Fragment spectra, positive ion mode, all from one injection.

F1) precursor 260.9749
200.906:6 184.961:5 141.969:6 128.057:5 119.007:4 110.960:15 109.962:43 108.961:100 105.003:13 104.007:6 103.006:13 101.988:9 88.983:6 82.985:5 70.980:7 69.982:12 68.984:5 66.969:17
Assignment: Likely inorganic or metal-containing ion. (p = 0.80). RT 0.2 min.

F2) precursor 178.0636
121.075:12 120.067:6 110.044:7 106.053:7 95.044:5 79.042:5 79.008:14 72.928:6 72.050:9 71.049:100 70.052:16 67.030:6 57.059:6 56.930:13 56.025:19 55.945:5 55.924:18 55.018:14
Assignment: Low-mass fragments fit 67.030 C3H3N2+, 55.018 C3H3O+. Tentative formulas, best first: C5H12N3O2S+, score 0.10. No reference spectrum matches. RT 0.4 min.

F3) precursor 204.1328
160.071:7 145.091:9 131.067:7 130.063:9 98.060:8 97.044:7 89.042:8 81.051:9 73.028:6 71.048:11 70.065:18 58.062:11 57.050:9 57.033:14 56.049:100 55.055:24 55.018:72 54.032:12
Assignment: Low-mass fragments fit 73.028 C3H5O2+, 70.065 C4H8N+, 57.033 C3H5O+, 56.049 C3H6N+, 55.055 C4H7+, 55.018 C3H3O+. Tentative formulas, best first: C8H18N3O3+, score 0.38. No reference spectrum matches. RT 0.5 min.

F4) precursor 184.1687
154.058:22 126.027:17 125.027:9 95.047:13 93.068:8 84.957:8 83.046:17 82.976:10 82.063:7 77.042:24 71.058:7 70.064:33[C4H8N+] 63.995:6 63.940:10 60.079:77[C3H10N+] 59.047:28 55.053:100[C4H7+] 55.016:22[C3H3O+]
Assignment: Ion C11H22NO+, likely [M+H]+ of C11H21NO; structure open. (p = 0.85). RT 0.6 min.

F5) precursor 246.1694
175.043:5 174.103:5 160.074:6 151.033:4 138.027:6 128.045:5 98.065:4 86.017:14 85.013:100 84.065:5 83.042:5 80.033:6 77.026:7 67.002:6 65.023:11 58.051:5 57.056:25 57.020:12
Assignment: The ion is C12H24NO4+. A better scan would help confirm this. Much of the strong signal is not assigned to this ion. RT 0.9 min.

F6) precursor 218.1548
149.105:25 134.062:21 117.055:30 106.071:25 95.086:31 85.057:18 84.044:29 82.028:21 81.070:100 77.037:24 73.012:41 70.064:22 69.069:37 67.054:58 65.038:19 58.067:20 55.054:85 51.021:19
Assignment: Low-mass fragments fit 95.086 C7H11+, 81.070 C6H9+, 70.064 C4H8N+, 69.069 C5H9+, 55.054 C4H7+. Tentative formulas, best first: C14H20NO+, score 0.39; C11H24NOS+, score 0.10. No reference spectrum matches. RT 1.0 min.

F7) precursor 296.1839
160.120:14 159.120:14 138.054:23[C7H8NO2+] 135.117:55[C10H15+] 117.069:20[C9H9+] 112.076:36[C6H10NO+] 110.058:16 107.086:100[C8H11+] 105.072:20 93.071:14[C7H9+] 91.055:13[C7H7+] 86.063:13 84.080:15[C5H10N+] 82.066:36[C5H8N+] 79.055:15[C6H7+] 77.039:29[C6H5+] 69.069:12[C5H9+] 55.054:22[C4H7+]
Assignment: Tentative composition C16H26NO4+. (p = 0.63). RT 1.0 min.

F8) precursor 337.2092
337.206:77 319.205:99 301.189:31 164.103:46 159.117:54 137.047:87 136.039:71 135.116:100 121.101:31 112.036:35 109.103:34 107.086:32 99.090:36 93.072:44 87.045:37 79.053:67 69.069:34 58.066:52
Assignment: Neutral losses: 2 H2O to 301.189. Low-mass fragments fit 159.117 C12H15+, 121.101 C9H13+, 107.086 C8H11+, 87.045 C4H7O2+, 69.069 C5H9+, 58.066 C3H8N+. No formula scored well. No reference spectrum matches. RT 1.1 min.

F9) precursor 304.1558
138.127:18[C9H16N+] 123.983:12 120.081:11[C8H10N+] 119.085:11[C9H11+] 109.070:23 107.084:12 95.087:21 95.046:11 93.069:34[C7H9+] 83.054:23 81.070:100[C6H9+] 79.055:17[C6H7+] 71.049:24[C4H7O+] 69.033:34[C4H5O+] 67.055:75[C5H7+] 58.063:11 55.054:39[C4H7+] 55.018:21[C3H3O+]
Assignment: Tentative composition C17H22NO4+. A better scan would help confirm this. (p = 0.66). RT 1.2 min.

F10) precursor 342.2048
204.099:8 203.093:26 202.085:100[C12H12NO2+] 160.109:10 159.102:12[C8H15O3+] 158.095:17[C11H12N+] 145.079:12 144.078:25 91.056:5
Assignment: Tentative composition C21H28NO3+. (p = 0.68). RT 1.4 min.

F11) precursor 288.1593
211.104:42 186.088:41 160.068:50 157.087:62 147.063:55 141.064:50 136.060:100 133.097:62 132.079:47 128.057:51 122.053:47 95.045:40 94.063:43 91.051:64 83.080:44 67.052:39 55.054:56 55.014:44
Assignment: Tentative composition C17H22NO3+. Much of the strong signal is not assigned to this ion. RT 1.5 min.

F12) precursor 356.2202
217.107:41 216.101:100[C13H14NO2+] 204.095:4 173.120:16 172.111:20[C12H14N+] 158.095:40[C11H12N+] 121.098:4 115.109:4 107.082:5 95.062:5 70.064:10[C4H8N+] 67.052:5
Assignment: Tentative composition C22H30NO3+. (p = 0.60). RT 1.5 min.

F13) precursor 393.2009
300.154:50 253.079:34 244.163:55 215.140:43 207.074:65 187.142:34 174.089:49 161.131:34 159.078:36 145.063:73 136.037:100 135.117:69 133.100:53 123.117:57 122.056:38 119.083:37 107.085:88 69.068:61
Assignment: Low-mass fragments fit 135.117 C10H15+, 123.117 C9H15+. No formula scored well. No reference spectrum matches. RT 1.5 min.

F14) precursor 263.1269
147.081:18[C10H11O+] 144.090:18 143.087:18[C11H11+] 132.054:15 119.052:23 115.050:17 109.061:19 105.069:48[C8H9+] 103.054:21[C8H7+] 94.072:20 92.056:18 91.055:97[C7H7+] 82.074:32 81.068:23[C6H9+] 79.056:39 77.039:100[C6H5+] 69.033:85[C4H5O+] 55.054:38[C4H7+]
Assignment: Ion C15H19O4+, likely [M+H]+ of C15H18O4; structure open. (p = 0.78). RT 1.6 min.

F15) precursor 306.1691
134.110:41 133.099:53 119.085:58[C9H11+] 110.060:58[C6H8NO+] 108.042:68 107.084:41 105.069:100[C8H9+] 97.029:59[C5H5O2+] 95.085:56[C7H11+] 94.067:42 93.068:77 82.071:79 81.070:67[C6H9+] 79.054:58[C6H7+] 77.039:96[C6H5+] 69.069:40[C5H9+] 67.053:93[C5H7+] 58.065:44[C3H8N+]
Assignment: Tentative composition C17H24NO4+. (p = 0.80). RT 1.6 min.

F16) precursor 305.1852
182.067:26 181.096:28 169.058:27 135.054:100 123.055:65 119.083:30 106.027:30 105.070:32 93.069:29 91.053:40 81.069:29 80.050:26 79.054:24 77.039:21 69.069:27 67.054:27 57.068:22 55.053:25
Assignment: Low-mass fragments fit 105.070 C8H9+, 80.050 C5H6N+, 77.039 C6H5+, 69.069 C5H9+, 55.053 C4H7+. Tentative formulas, best first: C17H25N2O3+, score 0.35. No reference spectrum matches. RT 1.7 min.

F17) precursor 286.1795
286.182:24[precursor] 270.148:26[C17H20NO2+] 256.133:9[C16H18NO2+] 230.115:13[C14H16NO2+] 202.084:12 191.090:15 190.087:100[C11H12NO2+] 188.071:23[C11H10NO2+] 176.068:8 175.063:8 164.070:10[C9H10NO2+] 151.062:12 145.084:8 144.080:26[C10H10N+] 131.071:8 130.067:13 117.067:9 115.054:14[C9H7+]
Assignment: Ion C18H24NO2+, likely [M+H]+ of C18H23NO2; structure open. (p = 0.81). RT 1.7 min.

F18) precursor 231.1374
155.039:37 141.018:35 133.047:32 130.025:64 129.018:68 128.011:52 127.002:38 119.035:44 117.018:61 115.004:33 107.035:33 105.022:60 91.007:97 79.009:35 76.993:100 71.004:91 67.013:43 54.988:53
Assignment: Tentative composition C15H19O2+. The call may need more than this one scan. Much of the strong signal is not assigned to this ion. RT 1.8 min.

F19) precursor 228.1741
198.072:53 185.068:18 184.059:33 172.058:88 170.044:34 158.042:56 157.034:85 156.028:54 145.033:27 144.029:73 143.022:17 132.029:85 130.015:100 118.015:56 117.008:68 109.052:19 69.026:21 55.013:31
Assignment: Tentative composition C16H22N+. A better scan would help confirm this. Much of the strong signal is not assigned to this ion. RT 1.9 min.

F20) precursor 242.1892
242.188:31[precursor] 227.162:8 226.156:44 212.148:9 186.126:17[C13H16N+] 171.099:12 170.096:17[C12H12N+] 158.097:35[C11H12N+] 147.101:19 146.097:100[C10H12N+] 145.087:11 144.081:60[C10H10N+] 132.080:14 131.074:41 120.075:8 115.054:12[C9H7+] 104.066:9 91.051:32
Assignment: Ion C17H24N+, likely [M+H]+ of C17H23N; structure open. (p = 0.73). RT 1.9 min.

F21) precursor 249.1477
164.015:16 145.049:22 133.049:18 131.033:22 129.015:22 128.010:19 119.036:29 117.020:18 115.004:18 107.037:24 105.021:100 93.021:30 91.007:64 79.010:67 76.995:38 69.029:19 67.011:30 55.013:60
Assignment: The ion is C15H21O3+. A better scan would help confirm this. Much of the strong signal is not assigned to this ion. RT 1.9 min.

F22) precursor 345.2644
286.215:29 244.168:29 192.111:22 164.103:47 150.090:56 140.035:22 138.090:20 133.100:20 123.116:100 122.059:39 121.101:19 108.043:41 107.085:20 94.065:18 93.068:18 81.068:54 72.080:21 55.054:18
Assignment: Low-mass fragments fit 94.065 C6H8N+, 72.080 C4H10N+, 55.054 C4H7+. No formula scored well. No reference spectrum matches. RT 2.1 min.

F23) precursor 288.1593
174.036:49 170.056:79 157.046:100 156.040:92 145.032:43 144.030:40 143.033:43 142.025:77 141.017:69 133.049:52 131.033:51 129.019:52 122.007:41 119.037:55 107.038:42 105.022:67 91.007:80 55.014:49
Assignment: Tentative composition C17H22NO3+. A better scan would help confirm this. Much of the strong signal is not assigned to this ion. RT 2.1 min.

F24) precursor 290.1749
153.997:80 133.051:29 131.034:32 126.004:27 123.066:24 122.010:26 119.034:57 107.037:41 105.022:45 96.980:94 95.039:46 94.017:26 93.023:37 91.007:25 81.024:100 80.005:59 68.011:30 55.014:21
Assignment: Tentative composition C17H24NO3+. A better scan would help confirm this. Much of the strong signal is not assigned to this ion. RT 2.3 min.

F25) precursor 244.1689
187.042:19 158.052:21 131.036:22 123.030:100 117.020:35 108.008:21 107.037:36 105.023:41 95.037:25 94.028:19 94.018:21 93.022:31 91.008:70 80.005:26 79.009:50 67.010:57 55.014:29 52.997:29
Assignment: Tentative composition C16H22NO+. A better scan would help confirm this. Much of the strong signal is not assigned to this ion. RT 2.5 min.

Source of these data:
Species named by the depositors: Marine sponges, algae and tunicates
Study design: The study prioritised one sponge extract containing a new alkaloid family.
Run details: material: marine sponge n-BuOH extract; extract: n-BuOH partition of EtOH extract; method: UPLC-QTOF MS/MS, Agilent 6545
Dataset: Marine Specimens Lab
